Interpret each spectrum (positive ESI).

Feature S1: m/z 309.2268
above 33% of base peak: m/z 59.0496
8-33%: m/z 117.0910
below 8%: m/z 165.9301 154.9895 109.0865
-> [M+H]+ of C15H32O6; best candidate, uncertain: PPG (5), CC(O)COC(C)COC(C)COC(C)COC(C)CO. Confidence 0.65. It comes off at 3.4 min.
Annotated peaks: 59.0496 C3H7O+; 117.0910 C6H13O2+
Ranked candidates for C15H32O6 [M+H]+: PPG (5), CC(O)COC(C)COC(C)COC(C)COC(C)CO (65%); CC(O)COC(C)COCC(C)OCC(C)OCC(C)O (13%); CC(O)COCC(C)OC(C)COCC(C)OC(C)CO (5%); other (17%)

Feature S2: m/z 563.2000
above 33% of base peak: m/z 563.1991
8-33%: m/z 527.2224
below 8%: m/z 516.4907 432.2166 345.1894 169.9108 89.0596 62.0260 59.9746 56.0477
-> Losses from the precursor: HCl to 527.2224. By mass alone: 89.0596 C4H9O2+. Formula: undetermined. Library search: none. It comes off at 3.5 min.

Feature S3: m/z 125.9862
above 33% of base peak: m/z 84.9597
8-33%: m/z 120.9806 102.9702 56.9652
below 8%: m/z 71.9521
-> Probably not a sample metabolite as such: calcium adduct ion, CaC3H4NO2+. Confidence 0.65. It comes off at 3.2 min.

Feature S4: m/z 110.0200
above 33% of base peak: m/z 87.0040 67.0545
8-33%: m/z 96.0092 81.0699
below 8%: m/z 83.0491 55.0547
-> Probably not a sample metabolite as such: magnesium adduct ion, MgC2H4N3O+. This scan alone may not settle the call. Confidence 0.90. It comes off at 3.5 min.

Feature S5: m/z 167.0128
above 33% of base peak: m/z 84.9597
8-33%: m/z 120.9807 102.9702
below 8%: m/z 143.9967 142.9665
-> Likely inorganic or metal-containing ion. Confidence 0.80. It comes off at 3.2 min.

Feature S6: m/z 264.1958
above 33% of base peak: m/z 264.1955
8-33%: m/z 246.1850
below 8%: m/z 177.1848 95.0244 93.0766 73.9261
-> C16H26NO2+; most likely C16H25NO2 as [M+H]+. No structure assigned. Confidence 0.74. It comes off at 3.5 min.
Annotated peaks: 246.1850 C16H24NO+ (H2O lost); 264.1955 C16H26NO2+ precursor
Ranked candidates for C16H25NO2 [M+H]+: Fawcettimine, CC1CC2CC(=O)C3CCCN4CCCC23C4(O)C1 (33%); Lycodoline, CC1CC2CC(=O)C3CCCN4CCCC2(O)C34C1 (16%); Annofoline, CC1CC23C4CCCN2CCCC3C(CC4O)C1=O (6%); other (45%)

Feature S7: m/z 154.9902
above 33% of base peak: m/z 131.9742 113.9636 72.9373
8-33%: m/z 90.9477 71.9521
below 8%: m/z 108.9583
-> Likely inorganic or metal-containing ion. Confidence 0.80. It comes off at 3.4 min.

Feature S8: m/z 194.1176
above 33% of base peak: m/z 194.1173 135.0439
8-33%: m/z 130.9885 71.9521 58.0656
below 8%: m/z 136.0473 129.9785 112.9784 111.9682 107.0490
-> C11H16NO2+; most likely C11H16NO2 as [M]+. No structure assigned. Confidence 0.81. It comes off at 3.1 min.
Annotated peaks: 58.0656 C3H8N+; 107.0490 C7H7O+ (C4H9NO lost); 135.0439 C8H7O2+ (C3H9N lost); 194.1173 C11H16NO2+ precursor
Ranked candidates for C11H16NO2 [M]+: (4-carboxyphenyl)methyl-trimethylazanium, C[N+](C)(C)Cc1ccc(C(=O)O)cc1 (48%); (3-carboxyphenyl)methyl-trimethylazanium, C[N+](C)(C)Cc1cccc(C(=O)O)c1 (3%); other (49%)

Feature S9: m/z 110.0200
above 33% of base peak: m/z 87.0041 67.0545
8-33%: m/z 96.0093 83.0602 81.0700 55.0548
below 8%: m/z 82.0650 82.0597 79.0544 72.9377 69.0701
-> Formula: undetermined. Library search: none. It comes off at 3.0 min.

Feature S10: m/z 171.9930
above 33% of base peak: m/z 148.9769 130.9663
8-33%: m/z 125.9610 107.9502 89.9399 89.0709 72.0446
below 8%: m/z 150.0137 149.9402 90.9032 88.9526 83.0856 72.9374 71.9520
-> Likely inorganic or metal-containing ion. Confidence 0.80. It comes off at 3.0 min.

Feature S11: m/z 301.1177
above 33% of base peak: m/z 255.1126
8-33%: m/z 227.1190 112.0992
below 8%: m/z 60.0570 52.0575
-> C16H17N2O4+; most likely C16H16N2O4 as [M+H]+. No structure assigned. Confidence 0.72. It comes off at 3.5 min.
Annotated peaks: 255.1126 C15H15N2O2+ (CH2O2 lost)

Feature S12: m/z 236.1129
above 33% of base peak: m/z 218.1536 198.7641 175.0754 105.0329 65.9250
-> Best ion formula, uncertain: C9H18NO6+. This scan alone may not settle the call. It comes off at 3.0 min.

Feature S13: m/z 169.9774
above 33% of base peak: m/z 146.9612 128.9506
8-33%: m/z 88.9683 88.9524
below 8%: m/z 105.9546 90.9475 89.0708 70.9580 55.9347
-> Likely inorganic or metal-containing ion. Confidence 0.80. It comes off at 3.1 min.

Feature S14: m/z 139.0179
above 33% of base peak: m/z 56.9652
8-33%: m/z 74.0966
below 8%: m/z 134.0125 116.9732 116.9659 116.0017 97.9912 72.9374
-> Likely inorganic or metal-containing ion. Confidence 0.80. It comes off at 3.5 min.

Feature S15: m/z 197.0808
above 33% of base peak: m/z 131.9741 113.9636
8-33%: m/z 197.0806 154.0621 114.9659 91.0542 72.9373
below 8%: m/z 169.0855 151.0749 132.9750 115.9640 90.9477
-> C10H13O4+; most likely C10H12O4 as [M+H]+. No structure assigned. Some main peaks are unassigned, so the spectrum may be mixed. It comes off at 3.3 min.

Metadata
Sample origin: Homo sapiens
Instrument: Q Exactive
Study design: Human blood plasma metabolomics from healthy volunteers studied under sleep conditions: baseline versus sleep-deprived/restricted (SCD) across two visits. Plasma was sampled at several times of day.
Sample: extract: methanol-water (4:1); time: Visit1; material: blood plasma; clinical group: sleep deprivation; method: C18 positive mode Q Exactive; sampling clock time: 5:20
Title: ONR Primary - Human-Plasma
